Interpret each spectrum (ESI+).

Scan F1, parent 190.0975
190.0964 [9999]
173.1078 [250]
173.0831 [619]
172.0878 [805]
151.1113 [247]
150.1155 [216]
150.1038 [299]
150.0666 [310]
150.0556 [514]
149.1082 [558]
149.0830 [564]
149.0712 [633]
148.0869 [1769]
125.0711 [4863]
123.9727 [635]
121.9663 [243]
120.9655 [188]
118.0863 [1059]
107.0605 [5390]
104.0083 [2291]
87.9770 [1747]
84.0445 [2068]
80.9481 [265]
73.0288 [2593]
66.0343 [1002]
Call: Tentative composition C10H12N3O+. Observed at 442 s.
Candidates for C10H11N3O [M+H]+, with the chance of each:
Cc1cc(C)n2c(=O)cc(C)nc2n1 (in silico): 11%
other: 89%
Peak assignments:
190.0964 = C10H12N3O+ precursor
172.0878 = C10H10N3+ (H2O lost)
150.0666 = C7H8N3O+ (C3H4 lost)
149.0830 = C9H11NO+•
149.0712 = C8H9N2O+ (C2H3N lost)
148.0869 = C8H10N3+ (C2H2O lost)
125.0711 = C6H9N2O+ (C4H3N lost)
107.0605 = C6H7N2+ (C4H5NO lost)
84.0445 = C4H6NO+
66.0343 = C4H4N+

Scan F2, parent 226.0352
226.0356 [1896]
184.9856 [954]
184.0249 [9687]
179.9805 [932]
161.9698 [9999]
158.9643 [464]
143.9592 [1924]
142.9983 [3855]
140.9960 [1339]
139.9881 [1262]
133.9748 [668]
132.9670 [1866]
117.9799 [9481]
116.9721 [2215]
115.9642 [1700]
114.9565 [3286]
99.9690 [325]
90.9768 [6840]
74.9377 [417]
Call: Likely inorganic or metal-containing ion. Observed at 438 s.

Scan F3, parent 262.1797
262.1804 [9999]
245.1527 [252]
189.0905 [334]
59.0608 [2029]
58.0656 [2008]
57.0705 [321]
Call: The ion is C16H24NO2+. A better scan would help confirm this. Observed at 455 s.
Peak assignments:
262.1804 = C16H24NO2+ precursor
245.1527 = C16H21O2+ (NH3 lost)
189.0905 = C12H13O2+ (C4H11N lost)
58.0656 = C3H8N+
57.0705 = C4H9+

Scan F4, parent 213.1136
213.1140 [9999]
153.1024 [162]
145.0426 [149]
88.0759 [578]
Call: Tentative composition C12H13N4+. Another ion of the same compound would help confirm this. Observed at 449 s.

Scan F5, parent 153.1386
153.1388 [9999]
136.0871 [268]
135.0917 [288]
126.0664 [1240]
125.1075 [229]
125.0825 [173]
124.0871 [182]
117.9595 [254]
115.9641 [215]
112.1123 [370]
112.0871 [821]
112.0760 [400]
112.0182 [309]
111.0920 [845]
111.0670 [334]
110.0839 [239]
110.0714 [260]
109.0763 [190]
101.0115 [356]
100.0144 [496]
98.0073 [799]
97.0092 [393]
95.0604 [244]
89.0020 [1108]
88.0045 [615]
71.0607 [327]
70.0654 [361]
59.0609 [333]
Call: Tentative composition C9H17N2+. Observed at 455 s.

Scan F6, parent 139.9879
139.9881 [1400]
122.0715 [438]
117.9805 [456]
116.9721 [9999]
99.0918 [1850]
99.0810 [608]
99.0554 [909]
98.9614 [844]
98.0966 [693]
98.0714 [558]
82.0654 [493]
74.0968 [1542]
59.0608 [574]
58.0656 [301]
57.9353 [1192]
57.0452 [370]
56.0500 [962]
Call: Likely nickel adduct ion: NiC4H6N2+. Observed at 437 s.

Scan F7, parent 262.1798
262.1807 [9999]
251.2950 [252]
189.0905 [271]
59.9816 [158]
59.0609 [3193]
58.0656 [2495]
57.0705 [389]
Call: Tentative composition C16H24NO2+. A better scan would help confirm this. Observed at 443 s.

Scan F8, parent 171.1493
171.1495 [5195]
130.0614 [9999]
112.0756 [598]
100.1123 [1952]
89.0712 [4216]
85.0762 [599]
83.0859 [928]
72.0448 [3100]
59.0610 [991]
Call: Ion C9H19N2O+, likely [M+H]+ of C9H18N2O; structure open. Observed at 440 s.

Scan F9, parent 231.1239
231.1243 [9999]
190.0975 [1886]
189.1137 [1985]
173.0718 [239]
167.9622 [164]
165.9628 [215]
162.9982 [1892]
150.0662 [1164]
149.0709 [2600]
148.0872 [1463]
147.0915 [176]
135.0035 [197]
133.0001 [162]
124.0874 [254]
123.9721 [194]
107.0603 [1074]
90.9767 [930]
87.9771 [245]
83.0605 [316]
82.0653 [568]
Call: The ion is C12H15N4O+. A better scan would help confirm this. Observed at 449 s.
Peak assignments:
231.1243 = C12H15N4O+ precursor
190.0975 = C10H12N3O+ (C2H3N lost)
189.1137 = C10H13N4+ (C2H2O lost)
173.0718 = C10H9N2O+ (C2H6N2 lost)
150.0662 = C7H8N3O+ (C5H7N lost)
149.0709 = C8H9N2O+ (C4H6N2 lost)
148.0872 = C8H10N3+ (C4H5NO lost)
147.0915 = C9H11N2+ (C3H4N2O lost)
124.0874 = C6H10N3+
107.0603 = C6H7N2+
83.0605 = C4H7N2+
82.0653 = C5H8N+

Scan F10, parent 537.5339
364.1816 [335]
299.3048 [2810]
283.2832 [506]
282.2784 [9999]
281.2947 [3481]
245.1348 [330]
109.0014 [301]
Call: Tentatively N-[2-(hexadecanoylamino)ethyl]hexadecanamide, CCCCCCCCCCCCCCCC(=O)NCCNC(=O)CCCCCCCCCCCCCCC or a related isomer (C34H68N2O2, [M+H]+). Observed at 447 s.
Candidates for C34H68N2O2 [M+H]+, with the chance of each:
N-[2-(hexadecanoylamino)ethyl]hexadecanamide, CCCCCCCCCCCCCCCC(=O)NCCNC(=O)CCCCCCCCCCCCCCC: 68%
other: 32%
Peak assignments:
299.3048 = C18H39N2O+
282.2784 = C18H36NO+
281.2947 = C18H37N2+

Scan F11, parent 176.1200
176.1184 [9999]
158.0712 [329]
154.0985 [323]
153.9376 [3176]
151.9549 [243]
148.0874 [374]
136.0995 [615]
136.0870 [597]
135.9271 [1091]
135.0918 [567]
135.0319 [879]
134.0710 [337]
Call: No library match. Formula: undetermined. Fragments with one fitting formula: 135.0918 C8H11N2+. Observed at 431 s.

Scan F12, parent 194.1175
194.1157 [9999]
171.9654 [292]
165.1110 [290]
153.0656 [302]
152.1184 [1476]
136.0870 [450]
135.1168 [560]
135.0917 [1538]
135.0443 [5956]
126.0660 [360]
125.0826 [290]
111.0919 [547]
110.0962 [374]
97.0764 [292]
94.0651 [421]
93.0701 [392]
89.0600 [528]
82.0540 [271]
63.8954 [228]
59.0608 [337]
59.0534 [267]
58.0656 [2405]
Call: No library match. Candidate ion formulas, none certain: C11H16NO2+ 0.26. Precursor loses C3H9N to 135.0443. Fragments with one fitting formula: 135.1168 C10H15+, 135.0917 C8H11N2+, 126.0660 C5H8N3O+, 110.0962 C7H12N+, 94.0651 C6H8N+, 93.0701 C7H9+, 89.0600 C4H9O2+, 59.0608 C2H7N2+, 58.0656 C3H8N+. Observed at 452 s.

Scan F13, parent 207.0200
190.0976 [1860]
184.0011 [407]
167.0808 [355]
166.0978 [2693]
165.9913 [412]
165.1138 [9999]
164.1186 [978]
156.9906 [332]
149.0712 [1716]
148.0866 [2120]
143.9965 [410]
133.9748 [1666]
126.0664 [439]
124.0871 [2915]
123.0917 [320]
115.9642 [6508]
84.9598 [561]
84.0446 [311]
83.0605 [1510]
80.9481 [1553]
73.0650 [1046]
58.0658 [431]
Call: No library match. Formula: undetermined. Observed at 434 s.

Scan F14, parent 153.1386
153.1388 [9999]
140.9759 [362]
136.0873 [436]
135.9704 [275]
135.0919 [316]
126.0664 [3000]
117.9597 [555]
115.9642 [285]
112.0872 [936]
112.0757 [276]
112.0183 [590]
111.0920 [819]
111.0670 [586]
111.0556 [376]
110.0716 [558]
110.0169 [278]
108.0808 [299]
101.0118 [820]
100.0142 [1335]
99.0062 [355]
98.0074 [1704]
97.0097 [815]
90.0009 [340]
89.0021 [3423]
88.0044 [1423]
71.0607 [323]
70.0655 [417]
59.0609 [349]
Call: Tentative composition C9H17N2+. A better scan would help confirm this. Observed at 432 s.

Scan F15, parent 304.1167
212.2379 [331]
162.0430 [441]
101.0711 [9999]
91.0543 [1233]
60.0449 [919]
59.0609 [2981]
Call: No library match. Formula: undetermined. Fragments with one fitting formula: 101.0711 C4H9N2O+, 91.0543 C7H7+, 60.0449 C2H6NO+, 59.0609 C2H7N2+. Observed at 438 s.

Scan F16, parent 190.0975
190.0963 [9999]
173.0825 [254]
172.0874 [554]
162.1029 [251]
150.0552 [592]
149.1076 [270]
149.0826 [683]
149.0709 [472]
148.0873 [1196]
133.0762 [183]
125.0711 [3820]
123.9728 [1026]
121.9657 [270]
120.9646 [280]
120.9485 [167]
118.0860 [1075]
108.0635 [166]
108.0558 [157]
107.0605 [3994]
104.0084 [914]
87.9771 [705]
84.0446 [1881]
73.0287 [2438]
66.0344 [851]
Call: Ion C10H12N3O+, likely [M+H]+ of C10H11N3O; structure open. Observed at 432 s.
Candidates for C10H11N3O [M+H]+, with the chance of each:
Cc1cc(C)n2c(=O)cc(C)nc2n1 (in silico): 12%
other: 88%
Peak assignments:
190.0963 = C10H12N3O+ precursor
172.0874 = C10H10N3+ (H2O lost)
162.1029 = C9H12N3+ (CO lost)
149.0709 = C8H9N2O+ (C2H3N lost)
148.0873 = C8H10N3+ (C2H2O lost)
133.0762 = C8H9N2+ (C2H3NO lost)
125.0711 = C6H9N2O+ (C4H3N lost)
107.0605 = C6H7N2+ (C4H5NO lost)
84.0446 = C4H6NO+
66.0344 = C4H4N+

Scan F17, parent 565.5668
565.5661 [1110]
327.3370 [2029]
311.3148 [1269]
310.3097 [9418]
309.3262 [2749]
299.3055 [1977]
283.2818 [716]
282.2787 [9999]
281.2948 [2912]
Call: [M+H]+ of C36H72N2O2; probably N-[2-(hexadecanoylamino)ethyl]octadecanamide, CCCCCCCCCCCCCCCCCC(=O)NCCNC(=O)CCCCCCCCCCCCCCC or a near isomer. Observed at 428 s.
Candidates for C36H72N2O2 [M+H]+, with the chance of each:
N-[2-(hexadecanoylamino)ethyl]octadecanamide, CCCCCCCCCCCCCCCCCC(=O)NCCNC(=O)CCCCCCCCCCCCCCC: 73%
other: 27%
Peak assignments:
565.5661 = C36H73N2O2+ precursor
327.3370 = C20H43N2O+
310.3097 = C20H40NO+
309.3262 = C20H41N2+
299.3055 = C18H39N2O+
282.2787 = C18H36NO+
281.2948 = C18H37N2+

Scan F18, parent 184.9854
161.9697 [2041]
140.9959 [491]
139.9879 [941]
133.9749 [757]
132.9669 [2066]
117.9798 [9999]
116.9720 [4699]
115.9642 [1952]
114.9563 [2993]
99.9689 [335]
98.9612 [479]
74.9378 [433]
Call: Likely inorganic or metal-containing ion. Observed at 453 s.

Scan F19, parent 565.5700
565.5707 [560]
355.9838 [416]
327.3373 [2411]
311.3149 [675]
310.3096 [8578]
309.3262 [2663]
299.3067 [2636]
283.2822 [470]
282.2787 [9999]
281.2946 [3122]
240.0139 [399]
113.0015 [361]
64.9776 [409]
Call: [M+H]+ of C36H72N2O2; probably N-[2-(hexadecanoylamino)ethyl]octadecanamide, CCCCCCCCCCCCCCCCCC(=O)NCCNC(=O)CCCCCCCCCCCCCCC or a near isomer. Class: Fatty Acyls. Observed at 448 s.
Candidates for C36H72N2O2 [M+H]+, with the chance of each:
N-[2-(hexadecanoylamino)ethyl]octadecanamide, CCCCCCCCCCCCCCCCCC(=O)NCCNC(=O)CCCCCCCCCCCCCCC: 73%
other: 27%
Peak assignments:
565.5707 = C36H73N2O2+ precursor
327.3373 = C20H43N2O+
310.3096 = C20H40NO+
309.3262 = C20H41N2+
299.3067 = C18H39N2O+
282.2787 = C18H36NO+
281.2946 = C18H37N2+

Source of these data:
Source given for the study: environmental samples
Instrument: Q Exactive
Preparation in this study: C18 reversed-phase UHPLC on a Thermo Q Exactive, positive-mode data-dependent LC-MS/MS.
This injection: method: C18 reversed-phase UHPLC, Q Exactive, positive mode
Study: EMP 500 Metabolomics
